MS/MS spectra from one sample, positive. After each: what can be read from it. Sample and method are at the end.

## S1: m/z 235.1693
57.0704 [1375] "C4H9+ from *C(C)(C)C"
96.8685 [65]
123.0442 [144] "C7H7O2+ (loss of C8H16)"
179.1067 [2177] "C11H15O2+ from *c1cc(C=O)cc(C(C)(C)C)c1O"
235.1693 [10000] "precursor"
Interpretation: Likely 3,5-Ditert-butyl-4-hydroxybenzaldehyde, CC(C)(C)c1cc(C=O)cc(C(C)(C)C)c1O (C15H22O2, [M+H]+). (p = 0.88). Retention 11.0 min.
Candidates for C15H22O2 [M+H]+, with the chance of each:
3,5-Ditert-butyl-4-hydroxybenzaldehyde, CC(C)(C)c1cc(C=O)cc(C(C)(C)C)c1O 0.88
3,5-Di-tert-butylsalicylaldehyde, CC(C)(C)c1cc(C=O)c(O)c(C(C)(C)C)c1 0.06
something else 0.06

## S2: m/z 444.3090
55.0547 [2198] "C4H7+"
57.0704 [5410] "C4H9+"
59.0497 [621] "C3H7O+"
83.0857 [2778] "C6H11+"
101.0958 [2915] "C6H13O+"
105.8862 [636]
143.0109 [1093] "C2H8O5P+"
155.8073 [599]
199.0728 [10000] "C6H16O5P+"
299.1620 [8550] "C12H28O6P+ (loss of C8H19NO)"
387.4195 [807]
399.2492 [3936] "C18H40O7P+ (loss of C2H7N)"
Interpretation: Ion C20H47NO7P+, likely [M+NH4]+ of C20H43O7P; structure open. Likely class: Organic phosphoric acids and derivatives. (p = 0.88). Retention 11.1 min.

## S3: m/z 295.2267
67.0546 [3279] "C5H7+"
71.0858 [10000] "C5H11+"
79.0545 [3677] "C6H7+"
81.0700 [3604] "C6H9+"
93.0700 [5356] "C7H9+"
95.0856 [3567] "C7H11+"
99.0804 [7080] "C6H11O+ (loss of C12H20O2)"
105.0699 [3147] "C8H9+ (loss of C10H22O3)"
107.0855 [4092] "C8H11+ (loss of C10H20O3)"
135.1168 [3206] "C10H15+ (loss of C8H16O3)"
151.1120 [4734] "C10H15O+ (loss of C8H16O2)"
161.1323 [3379] "C12H17+ (loss of C6H14O3)"
179.1429 [4712] "C12H19O+ (loss of C6H12O2)"
277.2164 [9580] "C18H29O2+ (loss of H2O)"
Interpretation: A weak lead: FA 18:3;O, C18H30O3, [M+H]+. (p = 0.54). Retention 11.2 min.

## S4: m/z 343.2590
95.0855 [712] "C7H11+"
107.0853 [485] "C8H11+"
122.0964 [2468] "C8H12N+"
123.0804 [367]
136.0756 [1409] "C8H10NO+"
141.0909 [1725] "C8H13O2+"
150.0911 [1105] "C9H12NO+ (loss of C9H23NO3)"
154.0859 [630] "C8H12NO2+ (loss of C10H23NO2)"
168.1019 [4250] "C9H14NO2+ (loss of C9H21NO2)"
178.0860 [750] "C10H12NO2+ (loss of C8H23NO2)"
186.1127 [536] "C9H16NO3+ (loss of C9H19NO)"
196.0967 [10000]
214.1074 [4390] "C10H16NO4+ (loss of C8H19N)"
252.1593 [1689]
Interpretation: Ion C18H35N2O4+, likely [M+NH4]+ of C18H31NO4; structure open. (p = 0.99). Retention 11.2 min.

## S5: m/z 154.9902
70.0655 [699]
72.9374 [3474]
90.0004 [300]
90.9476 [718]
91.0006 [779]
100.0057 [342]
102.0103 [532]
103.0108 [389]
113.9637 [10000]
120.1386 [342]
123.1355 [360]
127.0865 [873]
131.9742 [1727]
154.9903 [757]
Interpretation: Reads as inorganic or metal-containing ion. (p = 0.80). Retention 11.3 min.

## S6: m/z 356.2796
60.0449 [6543] "C2H6NO+"
76.0396 [2256] "C2H6NO2+"
81.0698 [2166] "C6H9+"
91.0544 [1180] "C7H7+"
95.0855 [1621] "C7H11+"
118.0498 [7529] "C4H8NO3+"
119.0857 [1112] "C9H11+"
133.1010 [1210] "C10H13+"
245.2265 [1119] "C18H29+ (loss of C2H9NO4)"
262.2533 [1700] "C18H32N+ (loss of C2H6O4)"
263.2363 [2296] "C18H31O+ (loss of C2H7NO3)"
280.2627 [1719] "C18H34NO+ (loss of C2H4O3)"
338.2698 [1135] "C20H36NO3+ (loss of H2O)"
356.2797 [10000] "precursor"
Interpretation: Ion C20H38NO4+, likely [M+H-H2O]+ of C20H39NO5; structure open. (p = 0.74). Retention 11.3 min.

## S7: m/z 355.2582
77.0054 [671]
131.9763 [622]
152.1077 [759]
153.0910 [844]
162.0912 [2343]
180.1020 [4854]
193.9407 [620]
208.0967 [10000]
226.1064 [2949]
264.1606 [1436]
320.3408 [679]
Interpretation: Ion C19H35N2O4+, likely [M+NH4]+ of C19H31NO4; structure open. Much of the strong signal is not assigned to this ion. Retention 11.4 min.

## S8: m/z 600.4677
60.9369 [249]
87.0440 [611] "C4H7O2+"
89.0597 [10000] "C4H9O2+"
131.0713 [347]
133.0858 [7007] "C6H13O3+"
177.1125 [1669] "C8H17O4+"
221.1383 [316]
254.7698 [274]
361.6684 [283]
415.2541 [1069] "C18H39O10+ (loss of C12H27N)"
598.5333 [311]
Interpretation: Likely Polidocanol, CCCCCCCCCCCCOCCOCCOCCOCCOCCOCCOCCOCCOCCO or a close isomer (C30H62O10, [M+NH4]+). Likely class: Organooxygen compounds. (p = 0.86). Retention 11.4 min.
Candidates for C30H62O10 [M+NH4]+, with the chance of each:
Polidocanol, CCCCCCCCCCCCOCCOCCOCCOCCOCCOCCOCCOCCOCCO 0.86
something else 0.14

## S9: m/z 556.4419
87.0440 [266]
89.0598 [10000] "C4H9O2+"
124.1021 [221]
133.0859 [6558] "C6H13O3+"
177.1119 [1517] "C8H17O4+"
221.1365 [220]
239.1488 [260]
321.1809 [257]
327.2022 [366]
371.2274 [2681] "C16H35O9+ (loss of C12H27N)"
395.2513 [293]
Interpretation: Likely Octaethylene glycol monododecyl ether, CCCCCCCCCCCCOCCOCCOCCOCCOCCOCCOCCOCCO or a close isomer (C28H58O9, [M+NH4]+). Likely class: Organooxygen compounds. (p = 0.75). Retention 11.4 min.
Candidates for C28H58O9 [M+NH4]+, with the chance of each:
Octaethylene glycol monododecyl ether, CCCCCCCCCCCCOCCOCCOCCOCCOCCOCCOCCOCCO 0.75
something else 0.25

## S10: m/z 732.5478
57.0703 [3230] "C4H9+"
71.0859 [2654] "C5H11+"
73.0651 [918] "C4H9O+"
85.1012 [1592] "C6H13+"
87.0442 [1945] "C4H7O2+"
89.0598 [10000] "C4H9O2+"
117.0726 [630]
117.0910 [888] "C6H13O2+"
133.0857 [5283] "C6H13O3+"
177.1121 [1184] "C8H17O4+"
289.9581 [730]
356.7482 [710]
396.2802 [801]
538.7249 [816]
Interpretation: [M+NH4]+ of C36H74O13; a weak lead is CCCCCCCCCCCCOCCOCCOCCOCCOCCOCCOCCOCCOCCOCCOCCOCCO or something close to it. Likely class: Organooxygen compounds. (p = 0.55). Retention 11.4 min.
Candidates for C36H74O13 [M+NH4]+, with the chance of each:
CCCCCCCCCCCCOCCOCCOCCOCCOCCOCCOCCOCCOCCOCCOCCOCCO 0.55
something else 0.45

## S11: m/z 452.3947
54.0436 [308]
89.0598 [9204]
90.0565 [471]
99.1333 [388]
120.1294 [414]
133.0859 [5752]
151.0967 [456] "C6H15O4+"
177.1120 [690]
239.1489 [10000] "C10H23O6+"
249.1400 [471]
Interpretation: Likely CCCCCCCCCCCCCCOCCOCCOCCOCCOCCO or a close isomer (C24H50O6, [M+NH4]+). Likely class: Organooxygen compounds. (p = 0.74). Retention 11.4 min.
Candidates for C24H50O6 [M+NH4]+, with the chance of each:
CCCCCCCCCCCCCCOCCOCCOCCOCCOCCO 0.74
something else 0.26

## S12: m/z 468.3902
57.0704 [256]
87.0441 [266]
89.0598 [10000]
133.0859 [6226]
160.0753 [651]
177.1120 [1136]
195.1227 [469] "C8H19O5+"
239.1482 [519] "C10H23O6+"
268.2909 [273]
283.1752 [5283] "C12H27O7+ (loss of C12H27N)"
291.0946 [294]
Interpretation: Ion C24H54NO7+, likely [M+NH4]+ of C24H50O7; structure open. Likely class: Organooxygen compounds. (p = 0.84). Retention 11.4 min.
Candidates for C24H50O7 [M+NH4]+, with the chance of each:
Hexaethylene glycol monododecyl ether, CCCCCCCCCCCCOCCOCCOCCOCCOCCOCCO 0.38
CCCCCCCCCCC(C)OCCOCCOCCOCCOCCOCCO (in silico) 0.05
something else 0.57

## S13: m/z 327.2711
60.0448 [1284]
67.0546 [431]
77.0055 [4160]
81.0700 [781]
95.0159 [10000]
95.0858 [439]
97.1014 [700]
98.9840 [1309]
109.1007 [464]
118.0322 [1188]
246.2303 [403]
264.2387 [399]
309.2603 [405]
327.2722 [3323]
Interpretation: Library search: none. No confident formula. Fragments with one fitting formula: 97.1014 C7H13+, 81.0700 C6H9+, 60.0448 C2H6NO+. Retention 11.4 min.

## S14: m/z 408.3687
75.0278 [269]
81.9553 [246]
89.0598 [3662]
107.0698 [304]
113.1221 [277]
115.1244 [270]
133.0861 [1935]
151.0966 [397]
177.1125 [399]
195.1227 [10000] "C8H19O5+"
363.3083 [538]
408.3679 [720] "precursor"
Interpretation: Ion C22H50NO5+, likely [M+NH4]+ of C22H46O5; structure open. Likely class: Organooxygen compounds. (p = 0.84). Retention 11.4 min.
Candidates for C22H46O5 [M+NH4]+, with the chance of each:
2-[2-[2-(2-tetradecoxyethoxy)ethoxy]ethoxy]ethanol, CCCCCCCCCCCCCCOCCOCCOCCOCCO 0.30
CCCCCCCCCCCCC(C)OCCOCCOCCOCCO (in silico) 0.03
something else 0.67

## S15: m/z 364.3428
89.0598 [7480]
133.0863 [1659]
151.0966 [10000] "C6H15O4+"
195.1233 [973]
364.3460 [1007] "precursor"
Interpretation: [M+NH4]+ of C20H42O4; a weak lead is 2-[2-(2-tetradecoxyethoxy)ethoxy]ethanol, CCCCCCCCCCCCCCOCCOCCOCCO or something close to it. (p = 0.51). Retention 11.5 min.
Candidates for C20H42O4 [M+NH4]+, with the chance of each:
2-[2-(2-tetradecoxyethoxy)ethoxy]ethanol, CCCCCCCCCCCCCCOCCOCCOCCO 0.51
2-[2-(2-tetradecan-2-yloxyethoxy)ethoxy]ethanol, CCCCCCCCCCCCC(C)OCCOCCOCCO 0.05
something else 0.44

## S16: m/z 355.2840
67.0546 [5195] "C5H7+"
69.0701 [2827] "C5H9+"
81.0701 [8174] "C6H9+"
95.0856 [10000] "C7H11+"
109.1012 [6099] "C8H13+"
121.1013 [3330] "C9H13+"
123.1167 [3621] "C9H15+"
133.1012 [2932] "C10H13+"
135.1170 [2703] "C10H15+"
161.1326 [2810] "C12H17+ (loss of C9H22O4)"
163.1481 [2773] "C12H19+ (loss of C9H20O4)"
245.2263 [9131] "C18H29+ (loss of C3H10O4)"
263.2372 [8203] "C18H31O+ (loss of C3H8O3)"
337.2738 [5942] "C21H37O3+ (loss of H2O)"
Interpretation: Ion C21H39O4+, likely [M+H]+ of C21H38O4; structure open. (p = 0.97). Retention 11.6 min.

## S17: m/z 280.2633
55.0547 [2839] "C4H7+"
67.0546 [4734] "C5H7+"
69.0702 [5918] "C5H9+"
81.0700 [9331] "C6H9+ (loss of C12H25NO)"
83.0856 [5630] "C6H11+ (loss of C12H23NO)"
95.0855 [10000] "C7H11+ (loss of C11H23NO)"
97.1012 [4272] "C7H13+ (loss of C11H21NO)"
109.1012 [6919] "C8H13+ (loss of C10H21NO)"
121.1011 [2966] "C9H13+ (loss of C9H21NO)"
123.1168 [3442] "C9H15+ (loss of C9H19NO)"
133.1012 [3069] "C10H13+ (loss of C8H21NO)"
245.2264 [8130] "C18H29+ (loss of H2O + NH3)"
263.2368 [9131] "C18H31O+ (loss of NH3)"
280.2635 [7808] "precursor"
Interpretation: A weak lead: FA 18:2 amide, C18H33NO, [M+H]+. (p = 0.66). Retention 11.6 min.

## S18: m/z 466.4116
75.0401 [442]
89.0597 [7471]
90.0888 [379]
95.9432 [458]
116.0119 [408]
133.0859 [5957]
177.1118 [891]
239.1490 [10000] "C10H23O6+"
242.9985 [450]
285.1628 [436]
293.9706 [448]
461.9001 [470]
Interpretation: Ion C25H56NO6+, likely [M+NH4]+ of C25H52O6; structure open. (p = 0.88). Retention 11.6 min.
Candidates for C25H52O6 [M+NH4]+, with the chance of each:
CCCCCCCCCCCCCCCOCCOCCOCCOCCOCCO 0.29
CCCCCCCCCCCCCC(C)OCCOCCOCCOCCOCCO (in silico) 0.06
something else 0.65

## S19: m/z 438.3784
71.0859 [257]
89.0598 [10000]
121.8879 [227]
133.0859 [7324]
151.0961 [584] "C6H15O4+"
177.1125 [665]
195.1221 [341]
239.1490 [7788] "C10H23O6+ (loss of C13H29N)"
308.0327 [244]
424.0902 [253]
Interpretation: Ion C23H52NO6+, likely [M+NH4]+ of C23H48O6; structure open. (p = 0.89). Retention 11.7 min.
Candidates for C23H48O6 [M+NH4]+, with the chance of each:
2-[2-[2-[2-(2-tridecoxyethoxy)ethoxy]ethoxy]ethoxy]ethanol, CCCCCCCCCCCCCOCCOCCOCCOCCOCCO 0.20
CCCCCCCCCCCC(C)OCCOCCOCCOCCOCCO (in silico) 0.11
something else 0.69

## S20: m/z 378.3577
67.0818 [429]
89.0598 [4683]
133.0860 [1779]
151.0964 [10000] "C6H15O4+"
193.8252 [418]
195.1228 [926]
206.0814 [1481]
248.0915 [2510]
Interpretation: Best ion formula, uncertain: C21H48NO4+. (p = 0.62). Retention 11.7 min.
Candidates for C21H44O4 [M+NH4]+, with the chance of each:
2-[2-(2-pentadecoxyethoxy)ethoxy]ethanol, CCCCCCCCCCCCCCCOCCOCCOCCO 0.47
something else 0.53

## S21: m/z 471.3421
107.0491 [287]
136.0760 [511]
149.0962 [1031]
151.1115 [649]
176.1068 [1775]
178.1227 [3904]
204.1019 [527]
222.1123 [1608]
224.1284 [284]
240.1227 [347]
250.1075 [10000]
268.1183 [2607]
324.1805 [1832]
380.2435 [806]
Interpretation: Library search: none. Ranked ion formulas (unconfirmed): C25H47N2O6+ (71% of fragment height). Fragments with one fitting formula: 151.1115 C10H15O+, 149.0962 C10H13O+, 136.0760 C8H10NO+. Retention 11.7 min.

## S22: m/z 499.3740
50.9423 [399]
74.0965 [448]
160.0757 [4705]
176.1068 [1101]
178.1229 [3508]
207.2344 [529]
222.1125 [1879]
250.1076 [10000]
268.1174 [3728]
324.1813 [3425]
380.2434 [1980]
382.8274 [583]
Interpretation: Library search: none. Ranked ion formulas (unconfirmed): C27H51N2O6+ (69% of fragment height). Assuming C27H51N2O6+: assigned ions: 268.1174 C13H18NO5+, 250.1076 C13H16NO4+, 222.1125 C12H16NO3+, 178.1229 C11H16NO+, 176.1068 C11H14NO+, 160.0757 C10H10NO+, 74.0965 C4H12N+. Retention 11.7 min.

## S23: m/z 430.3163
74.0967 [244]
79.0545 [225]
90.9766 [537]
109.0648 [4800] "C7H9O+"
137.0598 [999] "C8H9O2+"
153.0543 [625] "C8H9O3+"
158.9637 [455]
171.0653 [362]
181.0494 [10000] "C9H9O4+"
199.0605 [1565] "C9H11O5+"
255.1227 [3770]
261.0639 [253]
311.1852 [4404]
382.1124 [327]
Interpretation: Ion C23H44NO6+, likely [M+NH4]+ of C23H40O6; structure open. A better scan would help confirm this. (p = 0.72). Retention 11.7 min.

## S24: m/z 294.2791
55.0548 [2440] "C4H7+"
58.0292 [3152] "C2H4NO+"
69.0702 [4932] "C5H9+"
81.0700 [3772] "C6H9+"
83.0857 [3506] "C6H11+"
95.0856 [3677] "C7H11+ (loss of C12H25NO)"
97.1013 [2474] "C7H13+ (loss of C12H23NO)"
109.1011 [3020] "C8H13+ (loss of C11H23NO)"
114.0914 [2786] "C6H12NO+ (loss of C13H24)"
128.1069 [2920] "C7H14NO+ (loss of C12H22)"
142.1226 [1733] "C8H16NO+ (loss of C11H20)"
156.1385 [1736] "C9H18NO+ (loss of C10H18)"
245.2263 [2241] "C18H29+ (loss of CH7NO)"
294.2791 [10000] "precursor"
Interpretation: A weak lead: FA 18:2 amide of methylamine, C19H35NO, [M+H]+. (p = 0.68). Retention 11.8 min.

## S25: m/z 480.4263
89.0598 [5322]
120.8677 [413]
133.0858 [4275]
195.1222 [526] "C8H19O5+"
239.1488 [10000] "C10H23O6+"
480.4221 [543] "precursor"
Interpretation: [M+NH4]+ of C26H54O6; a weak lead is 2-[2-[2-[2-(2-hexadecoxyethoxy)ethoxy]ethoxy]ethoxy]ethanol, CCCCCCCCCCCCCCCCOCCOCCOCCOCCOCCO or something close to it. (p = 0.55). Retention 11.8 min.
Candidates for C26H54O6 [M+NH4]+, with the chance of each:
2-[2-[2-[2-(2-hexadecoxyethoxy)ethoxy]ethoxy]ethoxy]ethanol, CCCCCCCCCCCCCCCCOCCOCCOCCOCCOCCO 0.55
CCCCCCCCCCCCCCC(C)OCCOCCOCCOCCOCCO (in silico) 0.04
something else 0.41

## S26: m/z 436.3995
89.0597 [3479]
133.0859 [1777]
151.0970 [476] "C6H15O4+"
177.1122 [539]
195.1228 [10000] "C8H19O5+"
436.3982 [477] "precursor"
Interpretation: [M+NH4]+ of C24H50O5; a weak lead is 2-[2-[2-(2-hexadecoxyethoxy)ethoxy]ethoxy]ethanol, CCCCCCCCCCCCCCCCOCCOCCOCCOCCO or something close to it. Likely class: Organooxygen compounds. (p = 0.52). Retention 11.9 min.
Candidates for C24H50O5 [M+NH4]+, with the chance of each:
2-[2-[2-(2-hexadecoxyethoxy)ethoxy]ethoxy]ethanol, CCCCCCCCCCCCCCCCOCCOCCOCCOCCO 0.52
something else 0.48

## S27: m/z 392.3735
84.8869 [527]
89.0597 [5107]
150.9008 [648]
151.0965 [10000] "C6H15O4+"
Interpretation: Ion C22H50NO4+, likely [M+NH4]+ of C22H46O4; structure open. (p = 0.78). Retention 11.9 min.
Candidates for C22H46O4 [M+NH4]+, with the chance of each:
2-[2-(2-hexadecoxyethoxy)ethoxy]ethanol, CCCCCCCCCCCCCCCCOCCOCCOCCO 0.43
2-(3-hexadecoxy-2-methoxypropoxy)ethanol, CCCCCCCCCCCCCCCCOCC(COCCO)OC 0.05
1-[2-[2-(2-octoxyethoxy)ethoxy]ethoxy]octane, CCCCCCCCOCCOCCOCCOCCCCCCCC 0.03
2-[2-[2-(3-methylpentadecan-4-yloxy)ethoxy]ethoxy]ethanol, CCCCCCCCCCCC(OCCOCCOCCO)C(C)CC 0.03
something else 0.46

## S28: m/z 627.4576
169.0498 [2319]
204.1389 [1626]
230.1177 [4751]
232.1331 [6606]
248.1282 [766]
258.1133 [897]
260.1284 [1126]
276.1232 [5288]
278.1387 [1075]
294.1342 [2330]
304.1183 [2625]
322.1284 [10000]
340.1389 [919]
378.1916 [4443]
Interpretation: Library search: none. No confident formula. Fragments with one fitting formula: 169.0498 C8H9O4+. Retention 12.0 min.

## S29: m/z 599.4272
169.0499 [2546] "C8H9O4+"
202.1231 [844] "C13H16NO+"
203.1068 [1401] "C13H15O2+"
204.1381 [3069] "C13H18NO+"
230.1175 [7446] "C14H16NO2+"
232.1334 [10000] "C14H18NO2+"
248.1278 [1364] "C14H18NO3+"
258.1118 [1410] "C15H16NO3+"
276.1231 [5767] "C15H18NO4+"
278.1396 [1453] "C15H20NO4+"
294.1338 [2391] "C15H20NO5+"
304.1161 [3120] "C13H20O8+•"
322.1282 [8569] "C16H20NO6+"
378.1922 [2494]
Interpretation: Best ion formula, uncertain: C32H59N2O8+. Another ion of the same compound would help confirm this. (p = 0.83). Retention 12.0 min.

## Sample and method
Species: Paenibacillus alvei
MS platform: Q Exactive
Material: spent coffee grounds
Time: 8 days
Method: C18 positive mode Q Exactive
Treatment: inoculated with Paenibacillus
Extract: methanol-water 1:1
Study: Paenibacillus in spent coffee grounds
